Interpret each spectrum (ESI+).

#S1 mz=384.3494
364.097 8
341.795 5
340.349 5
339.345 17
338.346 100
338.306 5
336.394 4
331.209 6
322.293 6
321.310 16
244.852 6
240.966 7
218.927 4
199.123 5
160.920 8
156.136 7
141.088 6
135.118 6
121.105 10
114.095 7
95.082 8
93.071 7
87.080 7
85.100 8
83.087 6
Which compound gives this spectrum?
Ion formula probably C23H46NO3+. Observed at 455 s.

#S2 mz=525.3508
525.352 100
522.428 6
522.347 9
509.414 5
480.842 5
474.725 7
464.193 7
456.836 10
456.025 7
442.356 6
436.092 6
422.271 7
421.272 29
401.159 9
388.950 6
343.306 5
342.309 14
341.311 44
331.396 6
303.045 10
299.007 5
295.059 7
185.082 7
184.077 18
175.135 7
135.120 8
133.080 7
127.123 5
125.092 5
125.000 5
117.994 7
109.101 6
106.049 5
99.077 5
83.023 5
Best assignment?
Unassigned. Observed at 400 s.

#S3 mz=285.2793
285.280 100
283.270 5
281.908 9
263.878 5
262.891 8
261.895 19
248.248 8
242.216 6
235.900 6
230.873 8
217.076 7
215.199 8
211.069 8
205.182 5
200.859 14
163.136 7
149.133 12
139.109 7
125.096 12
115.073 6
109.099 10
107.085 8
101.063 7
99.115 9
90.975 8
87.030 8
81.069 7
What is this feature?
Ion formula probably C18H37O2+. Observed at 483 s.

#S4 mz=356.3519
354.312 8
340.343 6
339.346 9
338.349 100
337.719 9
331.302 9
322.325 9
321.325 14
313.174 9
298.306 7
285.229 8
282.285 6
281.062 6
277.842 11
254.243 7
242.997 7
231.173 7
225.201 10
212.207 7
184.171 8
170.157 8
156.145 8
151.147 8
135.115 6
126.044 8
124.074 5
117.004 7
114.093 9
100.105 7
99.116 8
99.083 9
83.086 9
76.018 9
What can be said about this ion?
The ion is C22H46NO2+. A better scan would help confirm this. Much of the strong signal is not assigned to this ion. Observed at 420 s.

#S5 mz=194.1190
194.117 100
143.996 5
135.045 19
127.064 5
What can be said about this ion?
Ion formula probably C11H16NO2+. A better scan would help confirm this. Observed at 415 s.

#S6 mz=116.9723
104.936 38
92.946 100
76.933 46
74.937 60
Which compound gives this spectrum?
Reads as inorganic or metal-containing ion. A better scan would help confirm this. Confidence 0.61. Observed at 472 s.

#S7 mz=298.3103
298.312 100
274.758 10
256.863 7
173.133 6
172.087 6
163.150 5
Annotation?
Ion formula probably C19H40NO+. Observed at 469 s.

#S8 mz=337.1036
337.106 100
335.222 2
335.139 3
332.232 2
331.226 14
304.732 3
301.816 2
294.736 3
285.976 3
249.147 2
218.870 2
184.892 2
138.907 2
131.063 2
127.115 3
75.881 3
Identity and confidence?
Ion formula probably C18H18NaO5+. This ion alone may not settle the call. Observed at 448 s.

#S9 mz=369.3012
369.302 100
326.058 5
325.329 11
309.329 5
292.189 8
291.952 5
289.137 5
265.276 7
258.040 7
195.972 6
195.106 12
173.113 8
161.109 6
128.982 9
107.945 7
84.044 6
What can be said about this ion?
Ion formula probably C22H41O4+. A better scan would help confirm this. Observed at 433 s.

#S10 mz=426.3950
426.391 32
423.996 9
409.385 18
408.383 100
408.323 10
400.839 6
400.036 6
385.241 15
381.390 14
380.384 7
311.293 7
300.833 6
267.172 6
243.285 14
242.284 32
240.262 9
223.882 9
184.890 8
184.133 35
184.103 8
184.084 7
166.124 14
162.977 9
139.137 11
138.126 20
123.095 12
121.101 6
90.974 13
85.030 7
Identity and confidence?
The ion is C26H52NO3+. A better scan would help confirm this. Confidence 0.91. Observed at 464 s.
Peaks: m/z 121.101 C9H13+; m/z 184.133 C10H18NO2+; m/z 242.284 C16H36N+ (loss of C10H16O3); m/z 311.293 C20H39O2+ (loss of C6H13NO); m/z 408.383 C26H50NO2+ (loss of H2O); m/z 426.391 precursor

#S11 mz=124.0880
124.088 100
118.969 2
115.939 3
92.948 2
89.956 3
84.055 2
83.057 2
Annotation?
Ion formula probably C6H10N3+. A better scan would help confirm this. Observed at 477 s.

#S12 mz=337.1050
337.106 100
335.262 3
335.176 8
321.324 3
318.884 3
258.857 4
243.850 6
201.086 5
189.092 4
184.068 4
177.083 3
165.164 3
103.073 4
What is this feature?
Ion formula probably C18H18NaO5+. A better scan would help confirm this. Observed at 482 s.

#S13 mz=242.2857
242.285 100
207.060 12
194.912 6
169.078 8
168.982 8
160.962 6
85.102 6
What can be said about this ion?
Ion formula probably C16H36N+. Observed at 403 s.

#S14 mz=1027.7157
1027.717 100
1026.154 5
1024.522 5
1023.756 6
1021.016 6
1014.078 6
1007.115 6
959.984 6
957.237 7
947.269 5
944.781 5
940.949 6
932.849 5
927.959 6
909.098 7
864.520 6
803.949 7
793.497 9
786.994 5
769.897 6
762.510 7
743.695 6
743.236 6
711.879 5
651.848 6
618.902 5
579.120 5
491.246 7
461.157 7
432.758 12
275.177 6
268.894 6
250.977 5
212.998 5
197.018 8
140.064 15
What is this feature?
Ion formula probably C51H104NaO18+. This ion alone may not settle the call. Observed at 400 s.

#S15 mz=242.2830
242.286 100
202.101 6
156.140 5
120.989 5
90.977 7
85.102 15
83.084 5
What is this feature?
Ion formula probably C16H36N+. Observed at 446 s.

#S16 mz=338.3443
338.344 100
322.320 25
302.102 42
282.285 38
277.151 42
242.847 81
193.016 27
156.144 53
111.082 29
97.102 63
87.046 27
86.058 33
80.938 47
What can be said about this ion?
The ion is C22H44NO+. A better scan would help confirm this. Observed at 456 s.

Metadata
Acquired on: impact
Sample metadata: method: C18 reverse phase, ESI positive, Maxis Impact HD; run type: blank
Project: Malawi Legume Study
MassIVE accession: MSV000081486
